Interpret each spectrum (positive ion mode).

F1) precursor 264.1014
#1 56.0501 : 10 [C3H6N+]
#2 70.0292 : 9 [C3H4NO+]
#3 70.0656 : 8 [C4H8N+]
#4 76.8768 : 7
#5 84.0446 : 7 [C4H6NO+]
#6 84.0811 : 14 [C5H10N+]
#7 104.0530 : 16 [C4H10NS+]
#8 116.0345 : 9 [C4H6NO3+]
#9 116.0709 : 10 [C5H10NO2+]
#10 149.8836 : 7
#11 150.0588 : 11 [C5H12NO2S+]
#12 165.2024 : 7
#13 182.1292 : 100 [C9H16N3O+ (H2O3S lost)]
#14 183.1328 : 12
#15 185.8485 : 6
#16 194.7762 : 6
#17 241.9535 : 7
#18 264.1013 : 67 [C9H18N3O4S+ (precursor)]
Annotation: Ion formula probably C9H18N3O4S+. Retention 0.7 min.
Possible structures for C9H17N3O4S [M+H]+ (probability): CC(C(=O)N(C)C1CCS(=O)(=O)C1)C(N)=NO (16%) | Asn-Met, CSCCC(NC(=O)C(N)CC(N)=O)C(=O)O (6%) | methionylasparagine, CSCCC(N)C(=O)NC(CC(N)=O)C(=O)O (6%) | CSCCC(NC(=O)NCCC(N)=O)C(=O)O (3%) | none of these (69%)

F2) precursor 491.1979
#1 60.0560 : 26
#2 70.0292 : 6 [C3H4NO+]
#3 84.0445 : 8 [C4H6NO+]
#4 84.0809 : 6 [C5H10N+]
#5 86.0350 : 22
#6 86.0965 : 100 [C5H12N+]
#7 88.0393 : 7
#8 102.0550 : 9 [C4H8NO2+]
#9 130.0501 : 9 [C5H8NO3+]
#10 147.0767 : 16 [C5H11N2O3+]
#11 147.8548 : 5
#12 148.0609 : 15 [C5H10NO4+]
#13 157.0609 : 7 [C6H9N2O3+]
#14 185.0561 : 10 [C7H9N2O4+]
#15 201.1240 : 20 [C9H17N2O3+]
#16 203.0669 : 7 [C7H11N2O5+]
#17 205.9078 : 6
#18 229.1188 : 11 [C10H17N2O4+]
#19 231.0612 : 17 [C8H11N2O6+]
#20 245.0759 : 7
#21 247.1291 : 6 [C10H19N2O5+]
#22 261.1449 : 16 [C11H21N2O5+]
#23 278.1136 : 21 [C13H16N3O4+]
#24 279.8192 : 6
#25 286.0826 : 12
#26 383.9393 : 6
#27 407.1562 : 10
#28 459.7691 : 7
Annotation: Ion C19H31N4O11+, likely [M+H]+ of C19H30N4O11; structure open. Retention 0.7 min.
Possible structures for C19H30N4O11 [M+H]+ (probability): CC(C)CC(NC(=O)C(CC(=O)O)NC(=O)C(N)CC(=O)O)C(=O)NC(CCC(=O)O)C(=O)O (in silico) (14%) | none of these (86%)

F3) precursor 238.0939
#1 56.9177 : 2
#2 73.0288 : 2
#3 84.0809 : 11 [C5H10N+]
#4 89.0598 : 15 [C4H9O2+]
#5 93.0703 : 2
#6 94.0653 : 3
#7 126.1011 : 3
#8 133.0863 : 5
#9 146.0965 : 5
#10 148.1124 : 25
#11 149.1158 : 5
#12 152.0707 : 3
#13 158.0966 : 5
#14 174.0914 : 2
#15 175.1232 : 28
#16 176.1074 : 3
#17 176.1266 : 8
#18 178.0725 : 6 [C7H8N5O+ (C2H4O2 lost)]
#19 188.9253 : 3
#20 192.0661 : 5
#21 192.0884 : 100 [C8H10N5O+ (CH2O2 lost)]
#22 192.9486 : 3
#23 193.0923 : 12
#24 193.9311 : 4
#25 211.9409 : 3
#26 215.9118 : 6
#27 238.0935 : 22 [C9H12N5O3+ (precursor)]
Annotation: [M+H]+ of C9H11N5O3; best candidate, uncertain: Sepiapterin, CC(O)C(=O)C1=Nc2c([nH]c(N)nc2=O)NC1. Retention 0.7 min.
Possible structures for C9H11N5O3 [M+H]+ (probability): Sepiapterin, CC(O)C(=O)C1=Nc2c([nH]c(N)nc2=O)NC1 (52%) | none of these (48%)

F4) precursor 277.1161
#1 70.0655 : 8 [C4H8N+]
#2 80.9480 : 8
#3 82.0620 : 5 [C3H9NNa+]
#4 84.0809 : 12 [C5H10N+]
#5 86.0967 : 8 [C5H12N+]
#6 105.1333 : 6
#7 116.0708 : 6 [C5H10NO2+]
#8 120.0810 : 45 [C8H10N+]
#9 132.0659 : 70 [C5H10NO3+]
#10 148.0374 : 5 [C6H7NNaO2+]
#11 149.0230 : 7 [C8H5O3+]
#12 222.1271 : 6
#13 231.1131 : 11
#14 232.0942 : 50 [C11H15NNaO3+ (CH3NO lost)]
#15 236.9406 : 8
#16 259.1054 : 8 [C12H16N2NaO3+ (H2O lost)]
#17 277.1164 : 100 [C12H18N2NaO4+ (precursor)]
Annotation: Ion formula probably C12H18N2NaO4+. This scan alone may not settle the call. Retention 0.8 min.

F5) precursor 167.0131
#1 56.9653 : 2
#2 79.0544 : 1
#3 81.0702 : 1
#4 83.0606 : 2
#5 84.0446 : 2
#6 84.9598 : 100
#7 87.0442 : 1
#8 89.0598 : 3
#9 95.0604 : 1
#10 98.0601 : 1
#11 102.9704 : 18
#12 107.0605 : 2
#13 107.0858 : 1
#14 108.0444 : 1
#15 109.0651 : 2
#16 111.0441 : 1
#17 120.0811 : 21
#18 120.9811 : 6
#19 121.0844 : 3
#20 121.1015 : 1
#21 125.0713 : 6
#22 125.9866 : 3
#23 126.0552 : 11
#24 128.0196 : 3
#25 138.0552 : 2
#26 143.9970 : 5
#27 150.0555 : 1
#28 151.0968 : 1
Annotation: Likely calcium adduct ion: CaC5H7N2O2+. Retention 0.8 min.

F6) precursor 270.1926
#1 60.0561 : 3
#2 70.0654 : 2
#3 71.0495 : 1
#4 84.0810 : 2
#5 84.9596 : 1
#6 86.0965 : 3
#7 98.0602 : 4 [C5H8NO+]
#8 112.0867 : 1
#9 141.1025 : 1
#10 166.1230 : 1
#11 182.1657 : 4 [C10H20N3+ (C2H4N2O2 lost)]
#12 183.1496 : 23 [C10H19N2O+ (C2H5N3O lost)]
#13 184.1086 : 1
#14 184.1531 : 1
#15 210.1605 : 3
#16 211.1444 : 84 [C11H19N2O2+ (CH5N3 lost)]
#17 212.1479 : 12
#18 214.0774 : 1
#19 225.1711 : 1
#20 228.1700 : 1
#21 248.9004 : 1
#22 253.1660 : 15 [C12H21N4O2+ (NH3 lost)]
#23 254.1693 : 2
#24 270.1925 : 100 [C12H24N5O2+ (precursor)]
Annotation: [M+H]+ of C12H23N5O2; a weak lead is cyclo(L-Leu-Arg), CC(C)CC1NC(=O)C(CCCNC(=N)N)NC1=O or something close to it. Likely class: Carboxylic acids and derivatives. Retention 0.8 min.
Possible structures for C12H23N5O2 [M+H]+ (probability): cyclo(L-Leu-Arg), CC(C)CC1NC(=O)C(CCCNC(=N)N)NC1=O (36%) | CCC(C)C1NC(=O)C(CCCNC(=N)N)NC1=O (in silico) (8%) | none of these (56%)

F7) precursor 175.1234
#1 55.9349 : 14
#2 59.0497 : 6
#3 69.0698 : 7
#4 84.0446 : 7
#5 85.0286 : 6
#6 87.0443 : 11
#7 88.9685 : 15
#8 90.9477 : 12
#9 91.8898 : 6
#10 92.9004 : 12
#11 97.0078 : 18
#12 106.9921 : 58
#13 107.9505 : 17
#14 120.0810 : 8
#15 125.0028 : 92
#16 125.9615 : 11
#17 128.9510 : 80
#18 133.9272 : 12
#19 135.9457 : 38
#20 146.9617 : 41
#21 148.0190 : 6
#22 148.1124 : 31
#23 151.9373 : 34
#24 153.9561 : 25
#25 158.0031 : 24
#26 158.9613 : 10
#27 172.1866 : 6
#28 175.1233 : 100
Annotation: Ion formula probably C11H15N2+. May be an in-source fragment. Some main peaks are unassigned, so the spectrum may be mixed. Retention 0.8 min.

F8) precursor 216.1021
#1 70.0655 : 13 [C4H8N+]
#2 70.9544 : 2
#3 72.0812 : 3
#4 80.9482 : 6
#5 84.0814 : 2
#6 91.0546 : 2
#7 93.0702 : 3
#8 96.0444 : 27 [C5H6NO+]
#9 97.0482 : 3
#10 101.0235 : 2
#11 110.0716 : 2
#12 121.0651 : 100 [C8H9O+ (C5H5NO lost)]
#13 122.0685 : 7
#14 124.0764 : 2
#15 126.1097 : 2
#16 141.0058 : 2
#17 170.0815 : 4
#18 176.0571 : 3
#19 192.9773 : 2
#20 198.0767 : 14
#21 216.1022 : 16 [C13H14NO2+ (precursor)]
Annotation: Ion C13H14NO2+, likely [M+H]+ of C13H13NO2; structure open. Retention 0.8 min.
Possible structures for C13H14NO2 [M]+ (probability): Oc1ccc(CC[n+]2cccc(O)c2)cc1 (in silico) (19%) | none of these (81%)

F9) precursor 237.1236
#1 70.0656 : 3
#2 82.0654 : 5 [C5H8N+]
#3 84.0810 : 14 [C5H10N+]
#4 87.0443 : 3
#5 89.0599 : 6
#6 90.9767 : 4
#7 94.0652 : 13 [C6H8N+]
#8 96.0809 : 3
#9 109.1024 : 2
#10 120.0811 : 6 [C8H10N+]
#11 134.0970 : 3
#12 146.0966 : 3
#13 148.1124 : 94 [C10H14N+ (C2H3NO3 lost)]
#14 149.1157 : 12
#15 154.9418 : 3
#16 158.0965 : 18 [C11H12N+ (CH5NO3 lost)]
#17 175.1233 : 100 [C11H15N2+ (CH2O3 lost)]
#18 176.1075 : 9 [C11H14NO+ (CH3NO2 lost)]
#19 176.1268 : 12
#20 178.0726 : 6
#21 187.8495 : 2
#22 192.0658 : 2
#23 192.0785 : 3
#24 192.0887 : 10
#25 213.9227 : 4
#26 213.9426 : 2
#27 219.1128 : 3
#28 237.1237 : 4 [C12H17N2O3+ (precursor)]
Annotation: Ion formula probably C12H17N2O3+. Retention 0.8 min.
Possible structures for C12H18N2O4 [M+H-H2O]+ (probability): pyrraline, NC(CCCCn1c(C=O)ccc1CO)C(=O)O (23%) | none of these (77%)

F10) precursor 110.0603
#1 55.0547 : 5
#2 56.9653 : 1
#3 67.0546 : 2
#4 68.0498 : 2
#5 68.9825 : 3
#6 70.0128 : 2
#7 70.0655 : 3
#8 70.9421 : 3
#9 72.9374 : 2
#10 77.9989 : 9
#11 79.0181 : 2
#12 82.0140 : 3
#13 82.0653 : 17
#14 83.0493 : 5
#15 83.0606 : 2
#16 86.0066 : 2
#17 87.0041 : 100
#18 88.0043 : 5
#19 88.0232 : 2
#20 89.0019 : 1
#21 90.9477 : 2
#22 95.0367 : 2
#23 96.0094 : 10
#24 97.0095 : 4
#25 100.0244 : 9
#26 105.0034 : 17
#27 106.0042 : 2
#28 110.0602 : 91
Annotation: Ion formula probably C6H8NO+. This spectrum alone may not be enough to confirm it. Some main peaks are unassigned, so the spectrum may be mixed. Retention 0.8 min.

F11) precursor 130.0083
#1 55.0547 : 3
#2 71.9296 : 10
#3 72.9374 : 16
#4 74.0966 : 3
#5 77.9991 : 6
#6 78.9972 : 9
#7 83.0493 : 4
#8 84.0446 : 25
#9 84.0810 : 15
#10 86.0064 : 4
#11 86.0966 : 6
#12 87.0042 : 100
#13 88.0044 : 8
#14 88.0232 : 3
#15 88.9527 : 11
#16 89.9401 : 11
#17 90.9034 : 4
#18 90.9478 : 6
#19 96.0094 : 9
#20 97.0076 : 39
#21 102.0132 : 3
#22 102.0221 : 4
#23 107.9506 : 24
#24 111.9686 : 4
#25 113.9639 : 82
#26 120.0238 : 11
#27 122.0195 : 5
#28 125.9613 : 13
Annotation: Formula: undetermined. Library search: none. Retention 0.8 min.

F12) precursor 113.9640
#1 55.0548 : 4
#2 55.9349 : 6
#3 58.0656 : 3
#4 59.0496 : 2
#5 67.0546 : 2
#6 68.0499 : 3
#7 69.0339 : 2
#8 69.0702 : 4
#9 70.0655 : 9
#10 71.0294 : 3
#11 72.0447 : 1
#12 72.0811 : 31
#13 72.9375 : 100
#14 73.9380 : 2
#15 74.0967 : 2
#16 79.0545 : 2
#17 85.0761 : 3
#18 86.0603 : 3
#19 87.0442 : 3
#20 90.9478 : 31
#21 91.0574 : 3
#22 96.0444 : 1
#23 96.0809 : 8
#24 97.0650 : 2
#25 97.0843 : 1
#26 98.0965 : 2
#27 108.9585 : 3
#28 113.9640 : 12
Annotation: Likely iron adduct ion: FeC2H4NO+. This scan alone may not settle the call. Retention 0.9 min.

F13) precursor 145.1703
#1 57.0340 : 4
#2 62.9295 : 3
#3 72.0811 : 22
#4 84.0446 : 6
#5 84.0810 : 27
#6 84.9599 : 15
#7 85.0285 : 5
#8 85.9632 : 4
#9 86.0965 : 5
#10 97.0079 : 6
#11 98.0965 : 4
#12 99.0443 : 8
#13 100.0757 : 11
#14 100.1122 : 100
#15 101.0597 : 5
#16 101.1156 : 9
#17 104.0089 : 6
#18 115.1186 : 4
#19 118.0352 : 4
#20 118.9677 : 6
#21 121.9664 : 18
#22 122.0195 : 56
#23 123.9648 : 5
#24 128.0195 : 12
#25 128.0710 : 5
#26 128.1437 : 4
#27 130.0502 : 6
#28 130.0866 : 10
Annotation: Ion C8H21N2+, likely [M+H]+ of C8H20N2; structure open. Some main peaks are unassigned, so the spectrum may be mixed. Retention 0.9 min.

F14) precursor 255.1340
#1 57.9105 : 3
#2 61.9744 : 4
#3 70.0654 : 9 [C4H8N+]
#4 75.9777 : 3
#5 82.0653 : 5 [C5H8N+]
#6 84.0810 : 18 [C5H10N+]
#7 89.0598 : 13 [C4H9O2+]
#8 91.8884 : 4
#9 94.0652 : 9 [C6H8N+]
#10 113.0016 : 4
#11 133.0863 : 6 [C6H13O3+]
#12 138.9141 : 4
#13 140.9038 : 4
#14 143.0734 : 5
#15 148.1123 : 76 [C10H14N+]
#16 149.1157 : 5
#17 150.0918 : 6 [C9H12NO+]
#18 155.0975 : 5
#19 158.0966 : 17 [C11H12N+ (CH7NO4 lost)]
#20 175.1233 : 100 [C11H15N2+ (CH4O4 lost)]
#21 176.1074 : 6 [C11H14NO+ (CH5NO3 lost)]
#22 176.1267 : 11
#23 209.1293 : 5 [C11H17N2O2+ (CH2O2 lost)]
#24 213.1238 : 5 [C10H17N2O3+ (C2H2O lost)]
#25 219.1130 : 7 [C12H15N2O2+ (2 H2O lost)]
#26 227.7367 : 4
#27 255.1343 : 9 [C12H19N2O4+ (precursor)]
Annotation: [M+H]+ of C12H18N2O4; best candidate, uncertain: pyrraline, NC(CCCCn1c(C=O)ccc1CO)C(=O)O. Likely class: Carboxylic acids and derivatives. Retention 0.9 min.
Possible structures for C12H18N2O4 [M+H]+ (probability): pyrraline, NC(CCCCn1c(C=O)ccc1CO)C(=O)O (54%) | none of these (46%)

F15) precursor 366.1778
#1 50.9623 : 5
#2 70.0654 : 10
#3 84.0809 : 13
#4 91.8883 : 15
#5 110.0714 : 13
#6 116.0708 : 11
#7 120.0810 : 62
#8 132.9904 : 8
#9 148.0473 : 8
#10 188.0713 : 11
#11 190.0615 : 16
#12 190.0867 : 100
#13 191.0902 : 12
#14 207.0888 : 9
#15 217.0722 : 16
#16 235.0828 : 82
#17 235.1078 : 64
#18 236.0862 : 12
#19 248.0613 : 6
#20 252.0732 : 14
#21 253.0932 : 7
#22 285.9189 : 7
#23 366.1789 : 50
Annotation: Low-mass fragments fit 120.0810 C8H10N+, 116.0708 C5H10NO2+, 110.0714 C5H8N3+, 84.0809 C5H10N+, 70.0654 C4H8N+. Formula candidates: C16H24N5O5+ (score 0.18, explains 86%). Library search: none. Retention 0.9 min.

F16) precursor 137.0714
#1 54.9348 : 3
#2 55.9349 : 9
#3 67.0547 : 5 [C5H7+ (C2H2N2O lost)]
#4 72.9373 : 6
#5 81.0701 : 7 [C6H9+ (CN2O lost)]
#6 82.0653 : 11 [C5H8N+ (C2HNO lost)]
#7 88.9687 : 5
#8 90.9478 : 4
#9 91.0543 : 7
#10 93.0701 : 5
#11 94.0651 : 6 [C6H8N+ (HNCO lost)]
#12 95.0604 : 39 [C5H7N2+ (C2H2O lost)]
#13 96.0444 : 13 [C5H6NO+ (C2H3N lost)]
#14 96.0809 : 5
#15 103.0369 : 3
#16 110.0602 : 16 [C6H8NO+ (HCN lost)]
#17 111.0555 : 7 [C5H7N2O+ (C2H2 lost)]
#18 114.9711 : 4
#19 120.0445 : 11 [C7H6NO+ (NH3 lost)]
#20 121.0651 : 65
#21 122.0559 : 4
#22 124.9666 : 3
#23 128.9511 : 17
#24 137.0713 : 100 [C7H9N2O+ (precursor)]
Annotation: Ion formula C7H9N2O+; adduct and structure open. Retention 0.9 min.

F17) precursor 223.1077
#1 58.0656 : 6 [C3H8N+]
#2 73.0288 : 6 [C3H5O2+]
#3 79.0544 : 6 [C6H7+]
#4 93.0700 : 14 [C7H9+]
#5 113.9639 : 11
#6 119.0493 : 6 [C8H7O+]
#7 120.0810 : 100 [C8H10N+]
#8 121.0845 : 9
#9 134.0603 : 21 [C8H8NO+ (C3H7NO2 lost)]
#10 137.0611 : 6
#11 137.9646 : 12
#12 141.9589 : 12
#13 155.9749 : 40
#14 156.9826 : 13
#15 159.9691 : 13
#16 161.0964 : 6
#17 164.9302 : 12
#18 165.0550 : 12 [C9H9O3+ (C2H6N2 lost)]
#19 166.0864 : 58 [C9H12NO2+ (C2H3NO lost)]
#20 167.0890 : 6
#21 174.9934 : 7
#22 177.1023 : 16 [C10H13N2O+ (CH2O2 lost)]
#23 177.9567 : 19
#24 178.0730 : 7
#25 182.9623 : 9
#26 200.9729 : 31
#27 204.0770 : 6
#28 223.1073 : 8 [C11H15N2O3+ (precursor)]
Annotation: Likely Glycyl-phenylalanine, NCC(=O)NC(Cc1ccccc1)C(=O)O or a close isomer (C11H14N2O3, [M+H]+). Likely class: Carboxylic acids and derivatives. Retention 0.9 min.
Possible structures for C11H14N2O3 [M+H]+ (probability): Glycyl-phenylalanine, NCC(=O)NC(Cc1ccccc1)C(=O)O (86%) | none of these (14%)

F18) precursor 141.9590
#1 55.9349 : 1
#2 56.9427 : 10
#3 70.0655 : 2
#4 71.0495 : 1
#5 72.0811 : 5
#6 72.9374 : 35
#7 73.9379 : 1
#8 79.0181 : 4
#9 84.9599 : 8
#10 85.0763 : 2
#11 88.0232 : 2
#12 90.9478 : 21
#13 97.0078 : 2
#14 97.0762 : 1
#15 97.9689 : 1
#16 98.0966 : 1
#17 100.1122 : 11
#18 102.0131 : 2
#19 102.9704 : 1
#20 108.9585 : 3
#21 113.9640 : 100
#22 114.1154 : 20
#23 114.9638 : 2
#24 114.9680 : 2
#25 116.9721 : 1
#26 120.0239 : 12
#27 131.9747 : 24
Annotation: Likely inorganic or metal-containing ion. Retention 0.9 min.

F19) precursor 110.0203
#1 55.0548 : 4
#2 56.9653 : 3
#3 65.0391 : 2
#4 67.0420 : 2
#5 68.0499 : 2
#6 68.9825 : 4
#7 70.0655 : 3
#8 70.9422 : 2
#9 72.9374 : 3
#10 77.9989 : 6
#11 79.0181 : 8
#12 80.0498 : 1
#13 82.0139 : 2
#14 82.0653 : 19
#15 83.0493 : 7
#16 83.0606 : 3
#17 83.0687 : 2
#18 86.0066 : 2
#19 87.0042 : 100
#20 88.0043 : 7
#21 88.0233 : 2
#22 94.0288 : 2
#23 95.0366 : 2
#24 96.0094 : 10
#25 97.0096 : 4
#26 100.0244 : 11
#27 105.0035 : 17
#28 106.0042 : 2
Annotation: Likely magnesium adduct ion: MgC2H4N3O+. Retention 0.9 min.

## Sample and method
Source: Mus musculus
Mass spectrometer: Q Exactive
Preparation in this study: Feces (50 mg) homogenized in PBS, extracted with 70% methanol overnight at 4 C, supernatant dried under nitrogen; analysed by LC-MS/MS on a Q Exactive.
Treatment: mono-colonized with Enterococcus faecium
Material: feces
Title: Mono-Colonized GF Reporter Mice
